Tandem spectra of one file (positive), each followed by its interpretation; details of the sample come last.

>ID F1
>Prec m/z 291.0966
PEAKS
159.091 (1.00) (C10H11N2+)
130.064 (0.65) (C9H8N+)
185.070 (0.52) (C11H9N2O+)
132.079 (0.32) (C9H10N+)
170.059 (0.29) (C11H8NO+)
188.070 (0.28) (C11H10NO2+)
146.059 (0.23) (C9H8NO+)
227.080 (0.20) (C13H11N2O2+ (loss of CH2O2 + H2O))
160.094 (0.12)
142.064 (0.11) (C10H8N+)
144.080 (0.10) (C10H10N+)
200.069 (0.10) (C12H10NO2+ (loss of C2H5NO3))
158.083 (0.10)
245.090 (0.09) (C13H13N2O3+ (loss of CH2O2))
118.064 (0.08) (C8H8N+)
184.074 (0.08) (C12H10NO+)
157.075 (0.08) (C10H9N2+)
201.101 (0.06) (C12H13N2O+ (loss of C2H2O4))
160.077 (0.06)
183.091 (0.05) (C12H11N2+)
186.073 (0.05)
131.068 (0.05)
115.054 (0.04) (C9H7+)
Interpretation: [M+H]+ of C14H14N2O5; best candidate, uncertain: Malonyltryptophan, O=C(O)CC(=O)NC(Cc1c[nH]c2ccccc12)C(=O)O. Class: Carboxylic acids and derivatives. (p = 0.66). RT = 188 s.
Possible structures for C14H14N2O5 [M+H]+ (probability): Malonyltryptophan, O=C(O)CC(=O)NC(Cc1c[nH]c2ccccc12)C(=O)O 66%; other 34%

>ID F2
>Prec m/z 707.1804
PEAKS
295.060 (1.00) (C17H11O5+)
296.063 (0.19)
313.069 (0.14) (C17H13O6+)
269.079 (0.07) (C16H13O4+)
Interpretation: [M+H]+ of C32H34O18; best candidate, uncertain: O=C(OC1CC(O)(C(=O)O)CC(O)C1O)C1=Cc2cc(O)c(O)cc2C(c2ccc(O)c(O)c2)C1C(=O)OC1CC(O)(C(=O)O)CC(O)C1O. Class: Aryltetralin lignans. (p = 0.51). RT = 140 s.
Possible structures for C32H34O18 [M+H]+ (probability): O=C(OC1CC(O)(C(=O)O)CC(O)C1O)C1=Cc2cc(O)c(O)cc2C(c2ccc(O)c(O)c2)C1C(=O)OC1CC(O)(C(=O)O)CC(O)C1O 51%; O=C(C=Cc1cc(O)c2c(c1)C(c1ccc(O)c(O)c1)C(C(=O)OC1CC(O)(C(=O)O)CC(O)C1O)O2)OC1CC(O)(C(=O)O)CC(O)C1O 4%; O=C(C=Cc1ccc(O)c2c1C(C(=O)OC1CC(O)(C(=O)O)CC(O)C1O)C(c1ccc(O)c(O)c1)O2)OC1CC(O)(C(=O)O)CC(O)C1O 4%; O=C(C=Cc1cc(O)c2c(c1)C(C(=O)OC1CC(O)(C(=O)O)CC(O)C1O)C(c1ccc(O)c(O)c1)O2)OC1CC(O)(C(=O)O)CC(O)C1O 3%; other 38%

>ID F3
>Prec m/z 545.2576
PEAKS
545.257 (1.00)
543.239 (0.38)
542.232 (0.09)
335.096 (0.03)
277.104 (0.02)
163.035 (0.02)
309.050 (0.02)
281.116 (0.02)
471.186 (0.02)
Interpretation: Best ion formula, uncertain: C24H42NaO12+. RT = 182 s

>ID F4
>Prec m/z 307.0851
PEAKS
124.086 (1.00) (C6H10N3+)
204.044 (0.68) (C6H10N3O3S+)
307.086 (0.67) (C13H15N4O3S+ precursor)
123.078 (0.54) (C6H9N3+•)
241.106 (0.44)
120.044 (0.35) (C7H6NO+)
184.006 (0.35) (C7H6NO3S+)
148.048 (0.34)
136.039 (0.33) (C7H6NO2+)
147.042 (0.29) (C7H5N3O+•)
186.033 (0.25) (C6H8N3O2S+)
108.044 (0.22) (C6H6NO+)
213.115 (0.20)
119.049 (0.14) (C8H7O+)
131.002 (0.12)
93.035 (0.12)
177.009 (0.11)
122.068 (0.11)
149.051 (0.10)
85.028 (0.10) (C4H5O2+)
242.109 (0.09)
95.061 (0.09) (C5H7N2+)
305.090 (0.09)
237.031 (0.08) (C10H9N2O3S+ (loss of C3H6N2))
219.015 (0.07)
128.985 (0.07)
96.067 (0.07)
167.020 (0.07) (C5H3N4O3+)
Interpretation: [M+H]+ of C13H14N4O3S, probably Cc1cc(C)nc(NS(=O)(=O)c2ccc(NC=O)cc2)n1. Class: Benzene and substituted derivatives. (p = 0.70). RT = 159 s.
Possible structures for C13H14N4O3S [M+H]+ (probability): Cc1cc(C)nc(NS(=O)(=O)c2ccc(NC=O)cc2)n1 70%; other 30%

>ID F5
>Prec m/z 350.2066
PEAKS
202.106 (1.00) (C9H16NO4+)
216.122 (0.65) (C10H18NO4+)
143.094 (0.63)
145.049 (0.56) (C6H9O4+)
123.117 (0.45) (C9H15+)
159.064 (0.37) (C7H11O4+)
99.044 (0.20) (C5H7O2+)
84.081 (0.18) (C5H10N+)
81.070 (0.16) (C6H9+)
203.108 (0.15)
115.037 (0.13)
156.101 (0.12) (C8H14NO2+)
217.128 (0.11)
250.154 (0.11) (C13H20N3O2+)
102.090 (0.09) (C5H12NO+)
228.126 (0.09)
140.143 (0.08) (C9H18N+)
324.219 (0.08)
245.147 (0.07)
176.091 (0.06) (C7H14NO4+)
126.055 (0.06) (C6H8NO2+)
284.184 (0.06) (C15H26NO4+ (loss of C3H2N2))
184.131 (0.05)
243.150 (0.05)
162.075 (0.05) (C6H12NO4+)
131.001 (0.05)
177.008 (0.05)
237.022 (0.05)
Interpretation: Likely formula C18H27N3O4 ([M+H]+, ion C18H28N3O4+). A better scan would help confirm this. (p = 0.78). RT = 189 s

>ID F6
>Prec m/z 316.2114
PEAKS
102.091 (1.00) (C5H12NO+)
123.115 (0.33)
316.212 (0.19) (C16H30NO5+ precursor)
81.072 (0.14)
115.039 (0.13) (C5H7O3+)
84.081 (0.12) (C5H10N+)
128.107 (0.12) (C7H14NO+)
147.044 (0.07) (C9H7O2+)
124.118 (0.05)
103.096 (0.05)
Interpretation: Likely formula C16H29NO5 ([M+H]+, ion C16H30NO5+). Class: Fatty Acyls. (p = 0.90). RT = 137 s.
Possible structures for C16H29NO5 [M+H]+ (probability): COC(=O)CCC(=O)OCCN1C(C)(C)CC(O)CC1(C)C 11%; CC1(C)CC(OC(=O)CCCC(=O)O)CC(C)(C)N1CCO (in silico) 3%; COC(=O)CCC(=O)OC1CC(C)(C)N(CCO)C(C)(C)C1 (in silico) 3%; other 83%

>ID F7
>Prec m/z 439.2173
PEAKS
109.100 (1.00) (C8H13+)
127.111 (0.32) (C8H15O+)
85.030 (0.11)
145.049 (0.10) (C6H9O4+)
67.056 (0.10)
97.028 (0.09) (C5H5O2+)
110.101 (0.09)
83.085 (0.08) (C6H11+)
145.121 (0.06)
127.035 (0.06)
115.040 (0.06)
133.048 (0.06)
323.050 (0.05)
163.058 (0.05)
107.085 (0.04) (C8H11+)
295.059 (0.04)
Interpretation: Likely formula C19H34O11 ([M+H]+, ion C19H35O11+). Class: Fatty Acyls. (p = 0.73). RT = 175 s

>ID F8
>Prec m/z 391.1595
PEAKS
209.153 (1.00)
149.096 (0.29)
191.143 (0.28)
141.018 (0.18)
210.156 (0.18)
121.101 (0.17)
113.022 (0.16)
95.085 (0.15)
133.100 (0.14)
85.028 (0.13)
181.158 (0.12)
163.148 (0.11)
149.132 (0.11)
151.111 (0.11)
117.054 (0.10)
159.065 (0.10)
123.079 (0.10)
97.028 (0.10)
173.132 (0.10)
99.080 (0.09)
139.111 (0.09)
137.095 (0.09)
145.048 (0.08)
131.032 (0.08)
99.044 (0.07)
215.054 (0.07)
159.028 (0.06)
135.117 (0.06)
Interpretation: Ranked ion formulas (unconfirmed): C17H27O10+ (90% of fragment height). Top candidate: [M+H]+ of C17H26O10. If C17H27O10+: peaks explained: 215.054 C9H11O6+, 209.153 C13H21O2+, 191.143 C13H19O+, 181.158 C12H21O+, 173.132 C13H17+, 163.148 C12H19+, 159.065 C7H11O4+, 159.028 C6H7O5+, 151.111 C10H15O+, 149.132 C11H17+, 149.096 C10H13O+, 141.018 C6H5O4+, 139.111 C9H15O+, 137.095 C9H13O+, 135.117 C10H15+, 123.079 C8H11O+, 121.101 C9H13+, 117.054 C5H9O3+, 113.022 C5H5O3+, 99.080 C6H11O+, 99.044 C5H7O2+, 97.028 C5H5O2+, 95.085 C7H11+, 85.028 C4H5O2+. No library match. RT = 183 s

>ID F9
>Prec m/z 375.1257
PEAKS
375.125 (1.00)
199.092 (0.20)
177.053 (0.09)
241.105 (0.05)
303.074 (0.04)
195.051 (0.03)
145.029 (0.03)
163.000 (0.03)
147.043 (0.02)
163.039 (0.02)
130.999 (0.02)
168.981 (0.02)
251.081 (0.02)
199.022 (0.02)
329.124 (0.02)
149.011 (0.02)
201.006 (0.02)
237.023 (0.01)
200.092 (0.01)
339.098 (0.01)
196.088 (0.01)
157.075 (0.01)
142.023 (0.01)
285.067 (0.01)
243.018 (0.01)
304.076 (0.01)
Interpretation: Likely formula C14H24O10 ([M+Na]+, ion C14H24NaO10+). RT = 154 s

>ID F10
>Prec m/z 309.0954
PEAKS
147.044 (1.00) (C9H7O2+)
149.011 (0.27)
131.000 (0.19)
167.023 (0.16)
148.047 (0.14)
119.048 (0.12) (C8H7O+)
239.042 (0.08)
165.046 (0.08)
183.016 (0.06)
91.053 (0.04)
Interpretation: Best ion formula, uncertain: C15H17O7+. Class: Cinnamic acids and derivatives. (p = 0.78). RT = 139 s

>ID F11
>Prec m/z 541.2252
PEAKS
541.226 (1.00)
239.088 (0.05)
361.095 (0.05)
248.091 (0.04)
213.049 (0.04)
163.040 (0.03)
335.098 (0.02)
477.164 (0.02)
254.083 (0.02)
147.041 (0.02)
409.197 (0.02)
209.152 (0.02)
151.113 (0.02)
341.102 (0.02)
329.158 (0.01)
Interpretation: Best ion formula, uncertain: C24H38NaO12+. A better scan would help confirm this. RT = 172 s

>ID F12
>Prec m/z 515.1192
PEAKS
323.056 (1.00) (C18H11O6+)
295.059 (0.56) (C17H11O5+)
324.058 (0.24)
207.138 (0.15)
277.047 (0.10) (C17H9O4+)
249.055 (0.10) (C16H9O3+)
296.066 (0.09)
149.094 (0.09)
305.043 (0.07)
201.052 (0.06)
339.052 (0.06)
267.065 (0.06) (C16H11O4+)
297.075 (0.05) (C17H13O5+)
189.128 (0.05) (C13H17O+)
228.062 (0.05)
Interpretation: Likely formula C25H22O12 ([M+H]+, ion C25H23O12+). (p = 0.80). RT = 178 s

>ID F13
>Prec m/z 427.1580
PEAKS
427.158 (1.00) (C18H28NaO10+ precursor)
265.104 (0.28) (C12H18NaO5+)
203.051 (0.27)
185.043 (0.06) (C6H10NaO5+)
267.120 (0.05)
297.098 (0.04)
299.092 (0.04) (C17H15O5+)
145.049 (0.04) (C6H9O4+)
85.029 (0.03) (C4H5O2+)
266.109 (0.03)
139.107 (0.03)
177.005 (0.03)
281.071 (0.03)
341.091 (0.03)
Interpretation: Likely formula C18H28O10 ([M+Na]+, ion C18H28NaO10+). (p = 0.84). RT = 193 s

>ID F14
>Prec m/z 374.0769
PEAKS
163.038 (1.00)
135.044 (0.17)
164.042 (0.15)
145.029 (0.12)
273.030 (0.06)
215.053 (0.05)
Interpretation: Ranked ion formulas (unconfirmed): C15H15F3N3O3S+ (100% of fragment height). Top candidate: [M+H]+ of C15H14F3N3O3S. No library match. RT = 126 s

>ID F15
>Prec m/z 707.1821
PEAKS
323.054 (1.00) (C18H11O6+)
324.058 (0.20)
295.059 (0.13) (C17H11O5+)
Interpretation: Best ion formula, uncertain: C32H35O18+. (p = 0.80). RT = 175 s

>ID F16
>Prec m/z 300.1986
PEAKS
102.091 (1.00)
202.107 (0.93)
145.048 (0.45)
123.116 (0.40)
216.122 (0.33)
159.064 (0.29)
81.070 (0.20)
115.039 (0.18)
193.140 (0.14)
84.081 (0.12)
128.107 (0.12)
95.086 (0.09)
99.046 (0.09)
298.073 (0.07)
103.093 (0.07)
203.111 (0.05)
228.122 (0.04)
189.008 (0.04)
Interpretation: Reads as magnesium adduct ion (MgC12H31NO4Na+). (p = 0.56). RT = 178 s

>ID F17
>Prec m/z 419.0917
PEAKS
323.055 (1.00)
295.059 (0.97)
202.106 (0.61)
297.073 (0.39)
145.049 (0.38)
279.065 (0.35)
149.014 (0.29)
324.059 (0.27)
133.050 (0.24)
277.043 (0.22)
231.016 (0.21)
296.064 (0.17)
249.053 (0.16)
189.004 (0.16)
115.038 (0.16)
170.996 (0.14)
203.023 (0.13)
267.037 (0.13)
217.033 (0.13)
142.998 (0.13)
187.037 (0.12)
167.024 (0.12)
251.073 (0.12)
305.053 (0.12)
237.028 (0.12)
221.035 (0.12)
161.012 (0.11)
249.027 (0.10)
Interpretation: Likely metal adduct ion. (p = 0.65). RT = 179 s

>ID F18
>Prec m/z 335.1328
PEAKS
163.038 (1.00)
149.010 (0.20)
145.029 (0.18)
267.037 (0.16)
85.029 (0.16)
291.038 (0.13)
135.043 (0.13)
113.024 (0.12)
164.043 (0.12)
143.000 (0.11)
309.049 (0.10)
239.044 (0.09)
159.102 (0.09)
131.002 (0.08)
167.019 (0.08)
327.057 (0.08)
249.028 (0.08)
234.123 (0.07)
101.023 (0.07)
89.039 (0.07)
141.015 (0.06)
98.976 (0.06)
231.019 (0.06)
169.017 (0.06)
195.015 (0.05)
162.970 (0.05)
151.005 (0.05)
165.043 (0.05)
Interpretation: Small ions: 159.102 C8H15O3+, 113.024 C5H5O3+, 101.023 C4H5O3+, 89.039 C7H5+, 85.029 C4H5O2+. No confident formula. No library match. RT = 124 s

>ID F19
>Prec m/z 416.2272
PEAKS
202.107 (1.00) (C9H16NO4+)
145.049 (0.33) (C6H9O4+)
216.121 (0.33)
295.059 (0.27)
323.055 (0.26)
123.116 (0.24) (C9H15+)
416.229 (0.14) (C20H34NO8+ precursor)
297.075 (0.13)
203.109 (0.10)
159.064 (0.09) (C7H11O4+)
279.063 (0.08)
231.016 (0.08)
115.039 (0.08) (C5H7O3+)
277.047 (0.06)
249.027 (0.06)
81.070 (0.06) (C6H9+)
217.125 (0.06)
324.055 (0.06)
170.997 (0.06)
251.068 (0.05)
162.076 (0.05) (C6H12NO4+)
102.091 (0.05) (C5H12NO+)
296.060 (0.05)
187.035 (0.04)
149.011 (0.04)
228.123 (0.04) (C11H18NO4+)
267.036 (0.04)
317.054 (0.04)
Interpretation: Likely formula C20H33NO8 ([M+H]+, ion C20H34NO8+). A better scan would help confirm this. (p = 0.89). RT = 177 s

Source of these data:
Sample origin: Malus domestica
Instrument: maXis
Preparation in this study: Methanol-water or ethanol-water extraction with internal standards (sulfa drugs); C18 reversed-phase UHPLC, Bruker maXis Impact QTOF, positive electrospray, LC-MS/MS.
Sample metadata: extract: ethanol-water (9:1); material: apple cider; method: maXis Impact HD, C18, positive; strain: Fuji
